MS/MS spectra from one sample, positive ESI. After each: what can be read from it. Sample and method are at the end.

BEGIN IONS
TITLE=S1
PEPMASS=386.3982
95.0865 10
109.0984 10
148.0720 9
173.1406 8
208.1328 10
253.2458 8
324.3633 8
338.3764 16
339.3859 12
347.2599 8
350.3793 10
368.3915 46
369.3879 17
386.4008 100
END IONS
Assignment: Ion formula C24H52NO2+; adduct and structure open. This scan alone may not settle the call. RT 7.8 min.

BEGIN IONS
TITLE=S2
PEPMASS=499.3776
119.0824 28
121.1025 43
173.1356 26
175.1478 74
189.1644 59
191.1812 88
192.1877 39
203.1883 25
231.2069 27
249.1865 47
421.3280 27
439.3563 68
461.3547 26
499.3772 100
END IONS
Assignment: Tentative composition C32H51O4+. RT 7.8 min.

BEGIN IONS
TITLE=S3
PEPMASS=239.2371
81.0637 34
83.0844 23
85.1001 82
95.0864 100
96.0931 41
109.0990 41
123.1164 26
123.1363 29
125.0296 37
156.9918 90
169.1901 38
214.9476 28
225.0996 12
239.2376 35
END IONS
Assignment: Ion formula C16H31O+; adduct and structure open. This scan alone may not settle the call. RT 7.9 min.

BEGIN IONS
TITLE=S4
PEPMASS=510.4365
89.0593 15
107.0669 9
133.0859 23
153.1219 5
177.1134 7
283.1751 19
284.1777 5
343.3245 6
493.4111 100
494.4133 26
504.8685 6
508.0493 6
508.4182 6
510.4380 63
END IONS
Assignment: Small ions: 133.0859 C6H13O3+, 89.0593 C4H9O2+. Often a marker: 133.0859 (polyethylene glycol unit); isomers are possible. RT 7.9 min.

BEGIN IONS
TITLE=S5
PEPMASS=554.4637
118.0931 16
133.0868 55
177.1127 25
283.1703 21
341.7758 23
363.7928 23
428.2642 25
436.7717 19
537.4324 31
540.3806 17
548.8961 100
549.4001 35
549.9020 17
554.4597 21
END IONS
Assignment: Not annotated. RT 8.0 min.

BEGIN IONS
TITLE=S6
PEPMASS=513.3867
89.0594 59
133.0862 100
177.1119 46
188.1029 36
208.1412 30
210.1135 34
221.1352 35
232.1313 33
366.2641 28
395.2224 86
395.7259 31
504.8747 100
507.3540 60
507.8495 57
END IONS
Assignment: Small ions: 133.0862 C6H13O3+, 89.0594 C4H9O2+. Often a marker: 133.0862 (polyethylene glycol unit), 89.0594 (polyethylene glycol unit); isomers are possible. RT 8.0 min.

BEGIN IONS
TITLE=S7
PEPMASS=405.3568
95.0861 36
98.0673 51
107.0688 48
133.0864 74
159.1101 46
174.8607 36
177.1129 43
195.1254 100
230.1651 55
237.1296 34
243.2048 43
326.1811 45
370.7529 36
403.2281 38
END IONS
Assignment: Small ions: 133.0864 C6H13O3+, 95.0861 C7H11+. Often a marker: 133.0864 (polyethylene glycol unit); isomers are possible. RT 8.0 min.

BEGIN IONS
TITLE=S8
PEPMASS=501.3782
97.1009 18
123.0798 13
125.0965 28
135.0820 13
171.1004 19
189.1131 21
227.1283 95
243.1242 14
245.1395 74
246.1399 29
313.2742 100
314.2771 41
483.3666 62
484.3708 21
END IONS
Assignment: Tentative composition C28H53O7+. RT 8.0 min.

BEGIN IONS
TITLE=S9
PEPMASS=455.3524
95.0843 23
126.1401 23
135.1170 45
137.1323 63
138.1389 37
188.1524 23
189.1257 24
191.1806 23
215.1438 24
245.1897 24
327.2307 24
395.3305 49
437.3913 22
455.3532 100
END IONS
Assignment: Ion formula C30H47O3+; adduct and structure open. RT 8.2 min.

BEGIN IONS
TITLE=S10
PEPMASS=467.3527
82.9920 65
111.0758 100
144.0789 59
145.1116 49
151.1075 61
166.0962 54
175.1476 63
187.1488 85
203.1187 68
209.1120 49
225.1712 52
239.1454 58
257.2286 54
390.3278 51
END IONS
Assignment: Tentative composition C31H47O3+. Some main peaks are unassigned, so the spectrum may be mixed. RT 8.2 min.

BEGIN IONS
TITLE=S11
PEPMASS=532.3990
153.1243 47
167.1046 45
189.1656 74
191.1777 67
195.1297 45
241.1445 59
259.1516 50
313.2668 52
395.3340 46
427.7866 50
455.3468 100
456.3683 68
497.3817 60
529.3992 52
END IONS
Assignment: Tentative composition C32H54NO5+. This scan alone may not settle the call. Some main peaks are unassigned, so the spectrum may be mixed. RT 8.2 min.

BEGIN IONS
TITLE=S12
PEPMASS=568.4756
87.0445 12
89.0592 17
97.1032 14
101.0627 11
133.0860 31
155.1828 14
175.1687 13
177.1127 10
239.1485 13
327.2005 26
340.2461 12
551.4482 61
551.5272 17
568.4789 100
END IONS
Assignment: Mass differences fit NH3 to 551.4482. Small ions: 133.0860 C6H13O3+, 89.0592 C4H9O2+, 87.0445 C4H7O2+. Often a marker: 133.0860 (polyethylene glycol unit), 89.0592 (polyethylene glycol unit); isomers are possible. RT 8.2 min.

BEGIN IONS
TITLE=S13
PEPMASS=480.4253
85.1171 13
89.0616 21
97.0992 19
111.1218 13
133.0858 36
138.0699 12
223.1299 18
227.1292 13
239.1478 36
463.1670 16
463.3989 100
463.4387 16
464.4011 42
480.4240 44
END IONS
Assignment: Tentative composition C26H58NO6+. RT 8.3 min.

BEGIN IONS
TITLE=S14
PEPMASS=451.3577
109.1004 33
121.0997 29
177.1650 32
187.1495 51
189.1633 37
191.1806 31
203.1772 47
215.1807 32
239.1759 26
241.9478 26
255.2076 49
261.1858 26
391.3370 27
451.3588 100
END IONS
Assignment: Ion formula C31H47O2+; adduct and structure open. Some main peaks are unassigned, so the spectrum may be mixed. RT 8.3 min.

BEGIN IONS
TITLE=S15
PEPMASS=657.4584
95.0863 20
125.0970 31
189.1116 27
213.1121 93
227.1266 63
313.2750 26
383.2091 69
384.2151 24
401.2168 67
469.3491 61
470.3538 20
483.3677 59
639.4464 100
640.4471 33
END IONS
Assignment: Ion formula C36H65O10+; adduct and structure open. This scan alone may not settle the call. RT 8.4 min.

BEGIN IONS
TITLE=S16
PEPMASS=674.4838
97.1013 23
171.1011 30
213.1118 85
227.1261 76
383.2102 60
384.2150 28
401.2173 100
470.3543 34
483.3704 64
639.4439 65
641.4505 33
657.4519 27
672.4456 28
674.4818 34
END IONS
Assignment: Tentative composition C36H68NO10+. Another ion of the same compound would help confirm this. RT 8.4 min.

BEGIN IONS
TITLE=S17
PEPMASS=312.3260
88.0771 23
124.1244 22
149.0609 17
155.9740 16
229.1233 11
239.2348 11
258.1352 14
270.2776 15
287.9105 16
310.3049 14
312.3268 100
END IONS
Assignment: Tentative composition C20H42NO+. This spectrum alone may not be enough to confirm it. RT 8.4 min.

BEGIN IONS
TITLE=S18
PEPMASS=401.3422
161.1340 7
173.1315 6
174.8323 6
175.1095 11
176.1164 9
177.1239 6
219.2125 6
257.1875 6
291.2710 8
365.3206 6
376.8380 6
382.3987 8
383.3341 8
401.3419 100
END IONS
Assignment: Tentative composition C27H45O2+. RT 8.4 min.

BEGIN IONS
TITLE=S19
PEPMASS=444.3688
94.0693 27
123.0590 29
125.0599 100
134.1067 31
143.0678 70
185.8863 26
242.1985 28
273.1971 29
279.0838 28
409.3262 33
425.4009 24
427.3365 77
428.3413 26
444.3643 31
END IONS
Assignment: Tentative composition C25H50NO5+. Some main peaks are unassigned, so the spectrum may be mixed. RT 8.6 min.

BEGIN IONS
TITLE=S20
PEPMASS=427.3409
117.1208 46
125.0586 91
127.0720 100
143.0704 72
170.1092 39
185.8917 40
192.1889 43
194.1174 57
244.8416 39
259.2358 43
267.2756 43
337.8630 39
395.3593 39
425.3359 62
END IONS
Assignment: Small ions: 143.0704 C7H11O3+. RT 8.6 min.

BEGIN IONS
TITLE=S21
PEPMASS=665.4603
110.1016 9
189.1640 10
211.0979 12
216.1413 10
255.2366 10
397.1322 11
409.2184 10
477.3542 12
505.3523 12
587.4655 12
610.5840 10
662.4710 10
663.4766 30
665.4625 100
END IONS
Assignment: Not annotated. RT 8.6 min.

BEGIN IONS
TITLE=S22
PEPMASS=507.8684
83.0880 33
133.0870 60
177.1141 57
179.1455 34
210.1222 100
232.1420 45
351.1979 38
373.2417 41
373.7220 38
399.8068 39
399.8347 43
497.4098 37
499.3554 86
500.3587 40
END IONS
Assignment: No annotation. RT 8.7 min.

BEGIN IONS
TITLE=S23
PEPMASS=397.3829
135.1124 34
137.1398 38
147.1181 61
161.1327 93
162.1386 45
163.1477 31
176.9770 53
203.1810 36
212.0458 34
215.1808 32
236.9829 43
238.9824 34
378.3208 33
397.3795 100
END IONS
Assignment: Small ions: 163.1477 C12H19+, 161.1327 C12H17+, 135.1124 C5H15N2O2+. RT 8.7 min.

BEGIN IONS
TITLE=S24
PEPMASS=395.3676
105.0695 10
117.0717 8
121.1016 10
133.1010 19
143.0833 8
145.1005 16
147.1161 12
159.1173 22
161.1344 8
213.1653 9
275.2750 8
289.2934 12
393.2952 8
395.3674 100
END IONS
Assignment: Tentative composition C29H47+. RT 8.7 min.

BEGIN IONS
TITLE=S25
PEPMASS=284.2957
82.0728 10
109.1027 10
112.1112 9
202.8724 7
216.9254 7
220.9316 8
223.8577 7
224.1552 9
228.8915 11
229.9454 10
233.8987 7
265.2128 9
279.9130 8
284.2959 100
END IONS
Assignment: Tentative composition C18H38NO+. RT 8.8 min.

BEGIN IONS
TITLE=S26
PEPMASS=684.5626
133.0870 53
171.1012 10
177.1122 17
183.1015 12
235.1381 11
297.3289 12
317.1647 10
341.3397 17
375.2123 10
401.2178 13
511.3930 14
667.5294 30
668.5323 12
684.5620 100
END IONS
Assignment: Tentative composition C36H78NO10+. RT 8.8 min.

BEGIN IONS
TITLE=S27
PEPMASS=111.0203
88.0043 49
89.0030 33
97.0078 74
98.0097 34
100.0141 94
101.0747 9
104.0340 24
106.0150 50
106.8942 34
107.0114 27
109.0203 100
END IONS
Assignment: Tentative composition C2H8O3P+. This scan alone may not settle the call. Some main peaks are unassigned, so the spectrum may be mixed. RT 8.9 min.

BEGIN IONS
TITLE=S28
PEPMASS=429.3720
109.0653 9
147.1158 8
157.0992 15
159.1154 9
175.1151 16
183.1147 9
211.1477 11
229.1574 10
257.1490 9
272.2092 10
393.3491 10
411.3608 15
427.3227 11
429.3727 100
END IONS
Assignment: Tentative composition C29H49O2+. This scan alone may not settle the call. RT 8.9 min.

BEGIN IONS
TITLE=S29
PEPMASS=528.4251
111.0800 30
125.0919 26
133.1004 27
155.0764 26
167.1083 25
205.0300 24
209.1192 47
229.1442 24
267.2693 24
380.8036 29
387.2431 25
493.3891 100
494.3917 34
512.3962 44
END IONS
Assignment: Ranked ion formulas (unconfirmed): C30H58NO6+ (36% of fragment height). RT 8.9 min.

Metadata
Sample origin: Homo sapiens
Mass spectrometer: maXis
Study design: Skin swabs from a single volunteer were collected at psoriasis lesions and at nearby healthy skin to compare skin metabolites. The design is a pilot observational comparison of lesional versus healthy skin, with blanks and empty swabs.
Clinical group: healthy
Material: skin swab
Method: C18 reverse phase, ESI positive, maXis
Extract: ethanol-water (1:1)
Data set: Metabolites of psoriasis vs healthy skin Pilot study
